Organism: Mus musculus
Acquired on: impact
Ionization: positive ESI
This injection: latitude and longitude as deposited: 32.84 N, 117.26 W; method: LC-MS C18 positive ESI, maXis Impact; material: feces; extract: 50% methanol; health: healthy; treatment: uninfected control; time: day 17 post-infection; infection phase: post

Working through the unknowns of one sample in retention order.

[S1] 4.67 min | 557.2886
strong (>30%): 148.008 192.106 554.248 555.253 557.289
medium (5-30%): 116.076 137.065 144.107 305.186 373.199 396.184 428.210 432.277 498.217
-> Ion C25H46N2NaO8S+, likely [M+Na]+ of C25H46N2O8S; structure open. This ion alone may not settle the call. Estimated probability 0.72.
Peaks:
  137.065: C5H13O2S+
  148.008: C4H6NO3S+
  192.106: C8H18NO2S+
  396.184: C18H31NNaO5S+
  498.217: C22H37NNaO8S+ loss of C3H9N
  557.289: C25H46N2NaO8S+ precursor

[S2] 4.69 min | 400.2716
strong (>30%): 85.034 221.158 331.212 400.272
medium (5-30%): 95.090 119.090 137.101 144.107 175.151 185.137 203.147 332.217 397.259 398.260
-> The ion is C21H38NO6+.

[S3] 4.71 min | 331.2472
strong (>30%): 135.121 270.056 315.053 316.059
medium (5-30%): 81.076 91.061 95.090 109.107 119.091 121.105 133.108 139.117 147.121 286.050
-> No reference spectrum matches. No confident formula.

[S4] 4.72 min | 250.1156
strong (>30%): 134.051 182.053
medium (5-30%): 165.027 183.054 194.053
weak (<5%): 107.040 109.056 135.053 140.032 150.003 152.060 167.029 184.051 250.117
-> Ion formula probably C11H16N5S+. This scan alone may not settle the call. Much of the strong signal is not assigned to this ion.

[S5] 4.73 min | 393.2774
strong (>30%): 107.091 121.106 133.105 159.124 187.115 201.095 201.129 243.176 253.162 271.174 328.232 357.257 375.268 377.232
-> Ion formula probably C22H42KO3+. This ion alone may not settle the call. Much of the strong signal is not assigned to this ion.

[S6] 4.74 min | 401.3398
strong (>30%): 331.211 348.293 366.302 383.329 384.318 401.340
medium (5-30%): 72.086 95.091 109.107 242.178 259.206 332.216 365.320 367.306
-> Ion C22H45N2O4+, likely [M+H]+ of C22H44N2O4; structure open.

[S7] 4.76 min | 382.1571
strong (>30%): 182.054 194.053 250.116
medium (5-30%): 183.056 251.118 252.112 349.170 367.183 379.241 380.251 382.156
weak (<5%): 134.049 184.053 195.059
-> [M+H]+ of C16H23N5O4S, probably CSc1nc(NCC=C(C)C)c2ncn(C3OC(CO)C(O)C3O)c2n1. Class: Purine nucleosides. Estimated probability 0.73.
Chance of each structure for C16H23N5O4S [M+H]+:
  CSc1nc(NCC=C(C)C)c2ncn(C3OC(CO)C(O)C3O)c2n1 0.73
  something else 0.27

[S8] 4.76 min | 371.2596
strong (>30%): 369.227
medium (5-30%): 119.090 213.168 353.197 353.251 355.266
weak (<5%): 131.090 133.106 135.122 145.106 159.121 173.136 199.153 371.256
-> The ion is C24H35O3+. Much of the strong signal is not assigned to this ion.

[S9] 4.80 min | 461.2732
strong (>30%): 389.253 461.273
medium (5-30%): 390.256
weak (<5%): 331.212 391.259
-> Ion C21H42NaO9+, likely [M+Na]+ of C21H42O9; structure open. Estimated probability 0.78.
Chance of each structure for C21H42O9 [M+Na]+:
  CC(O)COC(C)COC(C)COC(C)COC(C)COC(C)COCCC(=O)O 0.24
  CC(O)COC(C)COC(C)COC(C)COC(C)COC(C)COC(C)C(=O)O (in silico) 0.11
  something else 0.65

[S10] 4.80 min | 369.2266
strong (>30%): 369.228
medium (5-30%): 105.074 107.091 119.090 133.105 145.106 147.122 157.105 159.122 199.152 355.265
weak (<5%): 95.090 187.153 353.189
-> The ion is C18H34NaO6+. This ion alone may not settle the call.

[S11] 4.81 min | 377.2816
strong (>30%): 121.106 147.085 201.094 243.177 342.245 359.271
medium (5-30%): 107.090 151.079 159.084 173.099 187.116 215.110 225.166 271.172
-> Ion formula probably C22H37N2O3+. This scan alone may not settle the call. Much of the strong signal is not assigned to this ion.

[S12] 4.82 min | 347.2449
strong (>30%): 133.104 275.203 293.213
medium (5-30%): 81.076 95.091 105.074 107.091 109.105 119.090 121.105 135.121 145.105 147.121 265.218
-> Ion C18H35O6+, likely [M+H]+ of C18H34O6; structure open. Much of the strong signal is not assigned to this ion.

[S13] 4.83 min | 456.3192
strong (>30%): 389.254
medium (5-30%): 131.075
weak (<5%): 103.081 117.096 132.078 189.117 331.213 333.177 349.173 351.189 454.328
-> Ion C21H46NO9+, likely [M+NH4]+ of C21H42O9; structure open. This scan alone may not settle the call. Estimated probability 0.72.

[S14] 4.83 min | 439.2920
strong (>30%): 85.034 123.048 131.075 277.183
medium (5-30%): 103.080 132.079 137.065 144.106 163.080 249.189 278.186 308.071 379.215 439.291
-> Ion formula probably C21H43O9+. This ion alone may not settle the call. Much of the strong signal is not assigned to this ion.

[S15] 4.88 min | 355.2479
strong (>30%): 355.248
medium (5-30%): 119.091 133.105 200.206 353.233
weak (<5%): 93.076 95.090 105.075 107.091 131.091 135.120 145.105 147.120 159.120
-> The ion is C20H35O5+. This scan alone may not settle the call.
